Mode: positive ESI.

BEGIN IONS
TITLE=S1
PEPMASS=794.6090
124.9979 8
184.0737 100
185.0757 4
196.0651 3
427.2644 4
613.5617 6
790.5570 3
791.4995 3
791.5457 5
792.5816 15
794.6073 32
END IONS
Likely the lipid PC O-38:5 (C46H84NO7P, [M+H]+). (p = 0.75). RT = 10.7 min

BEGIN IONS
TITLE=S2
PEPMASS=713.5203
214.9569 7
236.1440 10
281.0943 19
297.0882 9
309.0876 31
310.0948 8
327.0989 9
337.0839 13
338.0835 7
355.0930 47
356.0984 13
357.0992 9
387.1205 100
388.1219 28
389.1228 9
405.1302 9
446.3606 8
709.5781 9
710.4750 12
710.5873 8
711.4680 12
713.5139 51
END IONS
Ion formula probably C40H73O10+. This ion alone may not settle the call. RT = 11.3 min

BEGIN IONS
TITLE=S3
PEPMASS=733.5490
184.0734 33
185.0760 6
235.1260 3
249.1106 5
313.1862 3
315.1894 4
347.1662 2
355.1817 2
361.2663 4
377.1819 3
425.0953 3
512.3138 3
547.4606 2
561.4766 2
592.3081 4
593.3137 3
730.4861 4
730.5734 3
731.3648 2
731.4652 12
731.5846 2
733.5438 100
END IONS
Ion formula probably C39H78N2O8P+. This ion alone may not settle the call. (p = 0.54). RT = 10.6 min.
Fragment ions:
- 733.5438 C39H78N2O8P+ (precursor)
- 184.0734 C5H15NO4P+

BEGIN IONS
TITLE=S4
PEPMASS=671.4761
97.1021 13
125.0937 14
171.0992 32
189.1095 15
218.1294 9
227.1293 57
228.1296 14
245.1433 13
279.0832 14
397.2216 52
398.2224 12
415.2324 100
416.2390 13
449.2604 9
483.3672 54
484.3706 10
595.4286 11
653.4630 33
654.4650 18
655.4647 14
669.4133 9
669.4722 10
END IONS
Ion formula probably C37H67O10+. RT = 10.3 min.
Fragment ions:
- 653.4630 C37H65O9+
- 483.3672 C28H51O6+
- 415.2324 C21H35O8+
- 397.2216 C21H33O7+
- 227.1293 C12H19O4+
- 97.1021 C7H13+

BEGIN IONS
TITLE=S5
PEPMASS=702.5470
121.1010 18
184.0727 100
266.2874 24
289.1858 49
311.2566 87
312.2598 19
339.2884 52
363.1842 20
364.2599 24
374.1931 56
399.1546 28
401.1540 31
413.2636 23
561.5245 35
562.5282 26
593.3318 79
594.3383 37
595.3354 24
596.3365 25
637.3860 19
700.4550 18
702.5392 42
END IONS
Ion formula probably C39H77NO7P+. RT = 10.4 min

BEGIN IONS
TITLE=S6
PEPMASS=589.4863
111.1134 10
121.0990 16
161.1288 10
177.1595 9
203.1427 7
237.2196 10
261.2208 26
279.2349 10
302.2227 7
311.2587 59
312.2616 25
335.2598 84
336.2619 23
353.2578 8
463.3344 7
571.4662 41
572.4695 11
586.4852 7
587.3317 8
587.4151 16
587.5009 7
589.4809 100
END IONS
C37H65O5+; most likely C37H64O5 as [M+H]+. No structure assigned. Likely class: Glycerolipids. (p = 0.81). RT = 11.3 min.
Fragment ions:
- 589.4809 C37H65O5+ (precursor)
- 571.4662 C37H63O4+
- 335.2598 C21H35O3+
- 311.2587 C19H35O3+
- 279.2349 C18H31O2+
- 261.2208 C18H29O+
- 237.2196 C16H29O+
- 203.1427 C14H19O+

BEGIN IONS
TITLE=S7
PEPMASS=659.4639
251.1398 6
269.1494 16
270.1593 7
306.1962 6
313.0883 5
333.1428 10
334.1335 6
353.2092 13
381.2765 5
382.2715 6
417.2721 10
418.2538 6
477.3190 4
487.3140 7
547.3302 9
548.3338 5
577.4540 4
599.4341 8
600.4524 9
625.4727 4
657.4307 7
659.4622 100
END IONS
C36H64N2NaO7+; most likely C36H64N2O7 as [M+Na]+. No structure assigned. A better scan would help confirm this. (p = 0.73). RT = 10.4 min.
Fragment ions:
- 659.4622 C36H64N2NaO7+ (precursor)
- 599.4341 C34H60N2NaO5+
- 547.3302 C28H48N2NaO7+
- 487.3140 C26H44N2NaO5+
- 418.2538 C22H37NNaO5+
- 382.2715 C23H37NNaO2+

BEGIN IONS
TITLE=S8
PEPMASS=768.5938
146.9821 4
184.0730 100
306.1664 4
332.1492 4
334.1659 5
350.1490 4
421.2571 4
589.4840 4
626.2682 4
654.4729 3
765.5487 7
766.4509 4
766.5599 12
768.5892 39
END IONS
Ion formula probably C44H83NO7P+. Likely class: Glycerophospholipids. (p = 0.88). RT = 10.9 min.
Fragment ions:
- 768.5892 C44H83NO7P+ (precursor)
- 184.0730 C5H15NO4P+

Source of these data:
Species: Cyanobacteria
Instrument: maXis
Preparation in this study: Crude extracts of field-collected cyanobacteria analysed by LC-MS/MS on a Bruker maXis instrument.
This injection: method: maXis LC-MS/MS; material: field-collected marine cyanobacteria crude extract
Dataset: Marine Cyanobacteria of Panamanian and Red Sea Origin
Tags: cyanobacteria
Accession: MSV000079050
